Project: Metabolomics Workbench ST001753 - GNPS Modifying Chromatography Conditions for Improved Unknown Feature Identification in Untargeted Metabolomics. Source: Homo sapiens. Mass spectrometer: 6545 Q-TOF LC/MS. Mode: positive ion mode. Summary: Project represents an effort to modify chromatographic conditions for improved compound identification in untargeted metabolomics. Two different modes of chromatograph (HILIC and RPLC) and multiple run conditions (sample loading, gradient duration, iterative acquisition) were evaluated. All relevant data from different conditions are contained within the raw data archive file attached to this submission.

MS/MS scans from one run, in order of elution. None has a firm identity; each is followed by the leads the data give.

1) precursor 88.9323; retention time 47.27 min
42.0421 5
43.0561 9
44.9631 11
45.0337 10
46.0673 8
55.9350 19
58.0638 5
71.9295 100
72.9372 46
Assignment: Likely inorganic or metal-containing ion.

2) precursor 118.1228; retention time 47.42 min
44.0501 58 C2H6N+ (C4H10O lost)
45.0339 16 C2H5O+ (C4H11N lost)
46.0657 6 C2H8N+ (C4H8O lost)
58.0655 87 C3H8N+ (C3H8O lost)
59.0732 100
72.0813 45 C4H10N+ (C2H6O lost)
74.0969 14 C4H12N+ (C2H4O lost)
76.9328 4
100.1120 33 C6H14N+ (H2O lost)
118.1221 18 C6H16NO+ (precursor)
Assignment: [M+H]+ of C6H15NO, probably N,N-Diethylethanolamine, CCN(CC)CCO. Likely class: Organonitrogen compounds.
Chance of each structure for C6H15NO [M+H]+: N,N-Diethylethanolamine, CCN(CC)CCO, p=80%; other, p=20%

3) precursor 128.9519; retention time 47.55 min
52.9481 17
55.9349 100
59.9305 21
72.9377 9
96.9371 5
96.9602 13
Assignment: Likely inorganic or metal-containing ion.

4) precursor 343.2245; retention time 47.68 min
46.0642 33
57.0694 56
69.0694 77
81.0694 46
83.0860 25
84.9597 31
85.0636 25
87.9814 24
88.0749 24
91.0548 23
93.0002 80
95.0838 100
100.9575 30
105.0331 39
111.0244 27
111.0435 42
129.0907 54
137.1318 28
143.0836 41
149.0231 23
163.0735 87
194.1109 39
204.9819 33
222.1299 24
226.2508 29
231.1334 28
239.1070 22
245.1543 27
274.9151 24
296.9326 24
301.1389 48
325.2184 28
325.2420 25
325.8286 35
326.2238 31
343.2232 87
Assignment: Tentative composition C20H32NaO3+.

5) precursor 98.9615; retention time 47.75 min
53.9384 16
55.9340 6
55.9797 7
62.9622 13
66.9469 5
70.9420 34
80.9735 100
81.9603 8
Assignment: Likely inorganic or metal-containing ion.

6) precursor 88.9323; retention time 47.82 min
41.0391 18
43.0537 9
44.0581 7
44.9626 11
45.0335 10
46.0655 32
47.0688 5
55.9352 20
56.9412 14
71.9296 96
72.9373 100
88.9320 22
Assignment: Likely iron adduct ion: FeHO2+.

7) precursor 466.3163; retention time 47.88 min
57.0683 6
61.0289 6 C2H5O2+
69.0698 11 C5H9+
79.0540 25 C6H7+
81.0698 11 C6H9+
83.0478 9
90.9753 6
93.0701 20 C7H9+
119.0867 7
121.0650 8 C8H9O+
125.0590 16 C7H9O2+
127.9489 6
135.1164 100 C10H15+
139.0760 14 C8H11O2+
145.0992 6
149.1322 9 C11H17+
153.0898 25 C9H13O2+
153.1234 7
161.0935 5
163.1462 11
171.1119 5
177.1246 32
189.0914 20 C12H13O2+
195.1378 45 C12H19O2+
196.1389 5
205.1597 9
217.1191 22
219.1372 9 C14H19O2+
249.1760 8
377.2365 5
385.2776 7
417.0466 7
430.3030 9
431.2737 6
449.2849 7
466.3147 6 C26H44NO6+ (precursor)
Assignment: Ion C26H44NO6+, likely [M+NH4]+ of C26H40O6; structure open.

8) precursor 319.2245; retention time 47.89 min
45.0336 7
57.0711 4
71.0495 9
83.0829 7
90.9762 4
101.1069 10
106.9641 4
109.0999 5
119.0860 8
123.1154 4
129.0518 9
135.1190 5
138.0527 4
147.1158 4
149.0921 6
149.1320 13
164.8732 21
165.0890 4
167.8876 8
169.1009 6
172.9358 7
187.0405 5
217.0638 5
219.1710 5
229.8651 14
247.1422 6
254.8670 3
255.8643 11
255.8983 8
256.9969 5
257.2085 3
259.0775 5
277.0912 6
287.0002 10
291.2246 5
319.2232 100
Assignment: Ion formula C18H32NaO3+; adduct and structure open. This ion alone may not settle the call.

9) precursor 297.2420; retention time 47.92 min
43.0544 44 C3H7+
55.0536 8 C4H7+
57.0676 12
67.0549 27 C5H7+
71.0858 44 C5H11+
73.0470 13
79.0543 16 C6H7+
81.0710 20
83.0839 9
84.0886 7
85.1004 8 C6H13+
93.0701 10 C7H9+
95.0493 26 C6H7O+
95.0857 30 C7H11+
99.0805 51 C6H11O+ (C12H22O2 lost)
109.1006 10 C8H13+ (C10H20O3 lost)
119.0834 8
121.1021 17
123.1152 16
137.1330 10 C10H17+ (C8H16O3 lost)
139.1110 11 C9H15O+ (C9H18O2 lost)
147.1169 16 C11H15+ (C7H18O3 lost)
153.1262 9 C10H17O+ (C8H16O2 lost)
160.0861 8
161.1346 10
165.1264 10 C11H17O+ (C7H16O2 lost)
165.1616 8
179.1421 12 C12H19O+ (C6H14O2 lost)
181.1572 7
209.1547 11
261.2211 9 C18H29O+ (2 H2O lost)
265.0205 27
279.2277 10
281.0485 100
282.0485 10
297.2383 11 C18H33O3+ (precursor)
Assignment: Ion formula C18H33O3+; adduct and structure open.

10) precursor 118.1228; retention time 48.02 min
44.0503 67 C2H6N+ (C4H10O lost)
45.0339 31 C2H5O+ (C4H11N lost)
46.0657 10 C2H8N+ (C4H8O lost)
58.0655 79 C3H8N+ (C3H8O lost)
59.0732 100
67.9354 4
72.0810 41 C4H10N+ (C2H6O lost)
74.0964 16 C4H12N+ (C2H4O lost)
76.9334 12
100.1119 45 C6H14N+ (H2O lost)
118.1216 15 C6H16NO+ (precursor)
Assignment: [M+H]+ of C6H15NO, probably N,N-Diethylethanolamine, CCN(CC)CCO. Likely class: Organonitrogen compounds.
Chance of each structure for C6H15NO [M+H]+: N,N-Diethylethanolamine, CCN(CC)CCO, p=80%; other, p=20%

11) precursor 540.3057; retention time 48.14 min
86.0969 11 C5H12N+
104.1069 100 C5H14NO+
146.9794 5
481.2308 62 C23H39NaO7P+ (C3H9N lost)
482.2318 8
540.3045 50 C26H48NNaO7P+ (precursor)
Assignment: Ion C26H48NNaO7P+, likely [M+Na]+ of C26H48NO7P; structure open.

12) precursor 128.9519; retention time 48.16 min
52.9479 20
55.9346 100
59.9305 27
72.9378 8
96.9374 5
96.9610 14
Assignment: Likely inorganic or metal-containing ion.

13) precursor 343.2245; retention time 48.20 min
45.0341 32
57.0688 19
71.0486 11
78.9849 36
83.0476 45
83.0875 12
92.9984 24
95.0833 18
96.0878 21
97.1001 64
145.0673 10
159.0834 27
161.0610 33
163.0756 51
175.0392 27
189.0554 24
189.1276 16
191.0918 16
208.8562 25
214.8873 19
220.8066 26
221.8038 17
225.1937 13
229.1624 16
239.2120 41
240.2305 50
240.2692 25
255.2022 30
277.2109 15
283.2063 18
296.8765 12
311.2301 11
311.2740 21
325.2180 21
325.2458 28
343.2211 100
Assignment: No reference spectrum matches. Formula: undetermined. Fragments with one fitting formula: 97.1001 C7H13+, 45.0341 C2H5O+.

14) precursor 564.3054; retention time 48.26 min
86.0959 11 C5H12N+
104.1070 100 C5H14NO+
505.2313 74 C25H39NaO7P+ (C3H9N lost)
506.2330 9
564.3043 55 C28H48NNaO7P+ (precursor)
Assignment: Tentatively the lipid LPC 20:5 (C28H48NO7P, [M+Na]+).

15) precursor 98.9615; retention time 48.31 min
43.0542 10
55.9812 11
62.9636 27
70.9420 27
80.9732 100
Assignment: Likely inorganic or metal-containing ion.

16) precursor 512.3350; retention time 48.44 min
86.0967 11 C5H12N+
104.1067 100 C5H14NO+
165.1601 5
184.0725 66 C5H15NO4P+
258.1042 5
494.3198 9
512.3345 77 C24H51NO8P+ (precursor)
Assignment: Tentatively the lipid LPC 16:0;O (C24H50NO8P, [M+H]+).
